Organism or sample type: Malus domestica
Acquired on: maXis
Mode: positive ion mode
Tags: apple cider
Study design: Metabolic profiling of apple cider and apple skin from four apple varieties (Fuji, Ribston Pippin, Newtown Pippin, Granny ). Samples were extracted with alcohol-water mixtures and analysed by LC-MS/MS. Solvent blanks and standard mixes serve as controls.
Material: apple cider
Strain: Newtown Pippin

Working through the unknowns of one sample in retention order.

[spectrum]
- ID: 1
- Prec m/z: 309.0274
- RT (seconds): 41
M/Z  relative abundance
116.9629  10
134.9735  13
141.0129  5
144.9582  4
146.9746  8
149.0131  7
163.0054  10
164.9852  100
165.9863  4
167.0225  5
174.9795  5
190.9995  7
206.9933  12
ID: Reads as metal adduct ion.

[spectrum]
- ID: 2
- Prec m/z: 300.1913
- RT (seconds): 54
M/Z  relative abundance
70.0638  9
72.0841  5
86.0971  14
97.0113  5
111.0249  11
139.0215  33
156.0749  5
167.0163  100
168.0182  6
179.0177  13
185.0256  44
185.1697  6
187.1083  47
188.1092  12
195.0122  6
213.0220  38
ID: Composition C14H26N3O4+; not identified further. A better scan would help confirm this. Much of the strong signal is not assigned to this ion.

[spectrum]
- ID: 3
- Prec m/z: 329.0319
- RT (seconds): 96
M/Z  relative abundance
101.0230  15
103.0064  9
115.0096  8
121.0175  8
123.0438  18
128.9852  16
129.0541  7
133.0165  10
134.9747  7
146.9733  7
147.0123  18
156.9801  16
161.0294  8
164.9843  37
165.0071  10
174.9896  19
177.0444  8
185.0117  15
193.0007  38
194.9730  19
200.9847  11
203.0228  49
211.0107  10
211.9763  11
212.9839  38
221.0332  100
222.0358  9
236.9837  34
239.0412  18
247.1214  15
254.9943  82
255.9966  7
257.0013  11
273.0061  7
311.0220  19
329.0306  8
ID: Reads as metal adduct ion.

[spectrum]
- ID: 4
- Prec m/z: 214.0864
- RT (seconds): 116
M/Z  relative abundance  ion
124.1128  5
130.0659  8  C9H8N+
141.0695  5  C11H9+
142.1211  8
154.0648  28  C11H8N+
155.0706  9
167.0718  33  C12H9N+•
168.0797  100  C12H10N+
169.0871  11
170.0951  5
172.0709  7
196.0815  6
214.0853  6  C13H12NO2+ precursor
ID: Best ion formula, uncertain: C13H12NO2+. Another ion of the same compound would help confirm this.

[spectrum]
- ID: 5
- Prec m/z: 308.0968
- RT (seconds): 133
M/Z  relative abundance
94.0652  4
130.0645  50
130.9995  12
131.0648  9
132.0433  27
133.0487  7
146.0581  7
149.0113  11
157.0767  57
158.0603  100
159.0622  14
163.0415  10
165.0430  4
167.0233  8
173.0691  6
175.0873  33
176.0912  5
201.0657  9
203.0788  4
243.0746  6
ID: Best ion formula, uncertain: C14H15N2O6+. The selected precursor is its M+1 isotope peak.

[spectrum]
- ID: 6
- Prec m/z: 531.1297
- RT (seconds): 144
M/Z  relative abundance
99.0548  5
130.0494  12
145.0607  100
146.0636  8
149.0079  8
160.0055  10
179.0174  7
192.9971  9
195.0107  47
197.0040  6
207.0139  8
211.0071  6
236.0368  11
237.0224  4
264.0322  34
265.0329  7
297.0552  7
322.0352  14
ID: By mass alone: 145.0607 C5H9N2O3+, 130.0494 C5H8NO3+, 99.0548 C4H7N2O+.

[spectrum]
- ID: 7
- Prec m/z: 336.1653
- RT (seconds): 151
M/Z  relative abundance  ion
119.0489  21  C8H7O+
147.0437  100  C9H7O2+
148.0488  5
164.1081  5
244.1178  9  C11H18NO5+
300.1432  11  C14H22NO6+
ID: C14H26NO8+; most likely C14H25NO8 as [M+H]+. No structure assigned. A better scan would help confirm this.

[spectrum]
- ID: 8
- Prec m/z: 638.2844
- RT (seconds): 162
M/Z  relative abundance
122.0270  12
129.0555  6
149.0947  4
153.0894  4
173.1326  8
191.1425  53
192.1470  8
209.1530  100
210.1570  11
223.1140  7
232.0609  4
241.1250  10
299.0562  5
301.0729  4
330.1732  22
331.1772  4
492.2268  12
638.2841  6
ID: Precursor loses C6H10O4 to 492.2268. By mass alone: 173.1326 C13H17+.

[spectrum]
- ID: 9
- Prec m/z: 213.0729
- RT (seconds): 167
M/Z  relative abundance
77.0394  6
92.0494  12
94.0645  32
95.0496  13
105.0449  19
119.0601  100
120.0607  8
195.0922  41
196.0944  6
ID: By mass alone: 119.0601 C7H7N2+, 105.0449 C6H5N2+, 94.0645 C6H8N+, 92.0494 C6H6N+.

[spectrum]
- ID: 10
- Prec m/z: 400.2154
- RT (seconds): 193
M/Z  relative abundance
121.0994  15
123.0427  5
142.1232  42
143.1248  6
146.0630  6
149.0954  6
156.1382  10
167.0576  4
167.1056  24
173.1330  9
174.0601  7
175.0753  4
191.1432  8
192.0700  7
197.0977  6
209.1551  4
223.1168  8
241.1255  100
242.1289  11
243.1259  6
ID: By mass alone: 173.1330 C13H17+, 156.1382 C9H18NO+.

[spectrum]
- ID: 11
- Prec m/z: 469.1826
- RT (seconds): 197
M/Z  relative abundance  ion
81.0331  5  C5H5O+
99.0443  7  C5H7O2+
109.0285  5  C6H5O2+
175.0868  10  C10H11N2O+
191.0818  100  C10H11N2O2+
191.1442  5
192.0853  12
217.1243  4
289.1192  10
303.0504  5
304.0509  6
307.1285  48  C15H19N2O5+
308.1293  7
316.0815  11
325.1387  33  C15H21N2O6+
326.1400  11
415.1518  4
433.1571  9
ID: Best ion formula, uncertain: C21H29N2O10+.

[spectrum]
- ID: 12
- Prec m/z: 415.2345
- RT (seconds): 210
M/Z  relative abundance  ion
70.0661  29
86.0974  5
156.1413  11
159.0908  5  C10H11N2+
173.0620  4
183.1485  12  C10H19N2O+
188.0711  28  C11H10NO2+
205.0972  23  C11H13N2O2+
206.1019  5
211.1440  7  C11H19N2O2+
234.0244  8
257.0711  7
262.0182  11
302.1510  100
303.1527  22
415.2338  5  C22H31N4O4+ precursor
ID: Tentatively CCC(C)C(N)C(=O)N1CCCC1C(=O)NC(Cc1c[nH]c2ccccc12)C(=O)O or a related isomer (C22H30N4O4, [M+H]+). Class: Carboxylic acids and derivatives.
Structure candidates for C22H30N4O4 [M+H]+, most likely first: CCC(C)C(N)C(=O)N1CCCC1C(=O)NC(Cc1c[nH]c2ccccc12)C(=O)O 0.24 | CC(C)CC(N)C(=O)N1CCCC1C(=O)NC(Cc1c[nH]c2ccccc12)C(=O)O 0.16 | something else 0.60

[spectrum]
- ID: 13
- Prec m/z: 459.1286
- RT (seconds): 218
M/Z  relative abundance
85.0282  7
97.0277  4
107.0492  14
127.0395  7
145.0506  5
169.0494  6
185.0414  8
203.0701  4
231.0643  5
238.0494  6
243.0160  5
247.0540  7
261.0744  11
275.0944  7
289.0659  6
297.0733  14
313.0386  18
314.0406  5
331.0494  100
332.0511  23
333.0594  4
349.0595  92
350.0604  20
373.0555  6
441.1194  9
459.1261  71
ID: Composition C21H24NaO10+; not identified further. Much of the strong signal is not assigned to this ion.

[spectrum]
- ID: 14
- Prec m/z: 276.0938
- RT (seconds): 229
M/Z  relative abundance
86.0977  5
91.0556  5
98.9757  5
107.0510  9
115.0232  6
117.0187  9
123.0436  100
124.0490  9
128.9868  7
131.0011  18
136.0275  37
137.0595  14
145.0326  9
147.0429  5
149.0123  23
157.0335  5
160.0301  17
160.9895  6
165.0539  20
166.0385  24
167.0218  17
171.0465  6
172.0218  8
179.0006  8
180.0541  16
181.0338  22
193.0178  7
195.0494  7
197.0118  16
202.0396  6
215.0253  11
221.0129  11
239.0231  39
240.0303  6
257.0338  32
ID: Reads as calcium adduct ion (CaC10H22NO3S+).

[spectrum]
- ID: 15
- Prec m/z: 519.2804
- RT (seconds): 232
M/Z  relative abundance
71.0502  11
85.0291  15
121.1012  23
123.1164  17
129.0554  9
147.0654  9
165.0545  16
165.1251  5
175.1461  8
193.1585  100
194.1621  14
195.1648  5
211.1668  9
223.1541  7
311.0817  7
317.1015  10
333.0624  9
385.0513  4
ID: By mass alone: 123.1164 C9H15+, 121.1012 C9H13+.

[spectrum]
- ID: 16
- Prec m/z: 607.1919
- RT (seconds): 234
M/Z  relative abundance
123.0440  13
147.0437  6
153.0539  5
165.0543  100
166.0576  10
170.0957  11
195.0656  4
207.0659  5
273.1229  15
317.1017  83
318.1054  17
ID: By mass alone: 170.0957 C12H12N+, 123.0440 C7H7O2+.
